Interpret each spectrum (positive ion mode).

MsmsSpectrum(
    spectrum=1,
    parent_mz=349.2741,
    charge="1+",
    peaks=[(69.070, 3, "C5H9+"), (81.070, 4, "C6H9+"), (83.014, 2, "C4H3O2+"), (83.086, 3, "C6H11+"), (90.977, 3), (93.070, 3, "C7H9+"), (95.086, 3, "C7H11+"), (99.892, 3), (123.081, 18, "C8H11O+"), (151.805, 3), (176.798, 3), (179.143, 12, "C12H19O+"), (230.002, 3), (236.219, 3), (251.299, 3), (293.212, 17, "C18H29O3+"), (308.160, 9), (349.275, 100, "C22H37O3+ precursor")]
)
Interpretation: Best ion formula, uncertain: C22H37O3+. RT 11.5 min.

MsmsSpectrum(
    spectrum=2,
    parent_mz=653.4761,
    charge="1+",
    peaks=[(53.027, 5), (53.927, 5), (62.005, 6), (67.054, 10, "C5H7+"), (81.070, 11, "C6H9+"), (130.036, 7), (136.105, 6), (188.830, 6), (317.209, 100, "C18H30NaO3+"), (337.276, 15), (373.235, 34, "C21H34NaO4+"), (374.957, 8), (653.475, 71, "C39H66NaO6+ precursor")]
)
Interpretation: Best ion formula, uncertain: C39H66NaO6+. RT 13.4 min.

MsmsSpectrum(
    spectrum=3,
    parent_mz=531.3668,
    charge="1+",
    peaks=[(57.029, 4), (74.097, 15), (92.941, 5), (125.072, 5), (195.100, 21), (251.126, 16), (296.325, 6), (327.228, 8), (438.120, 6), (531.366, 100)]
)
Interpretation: The ion is C30H52NaO6+. A better scan would help confirm this. RT 12.2 min.

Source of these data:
MS platform: Q Exactive
Material: Burger
Method: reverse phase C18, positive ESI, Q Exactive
Extract: methanol-water 1:1
Data set: Burger ingredients common human diet
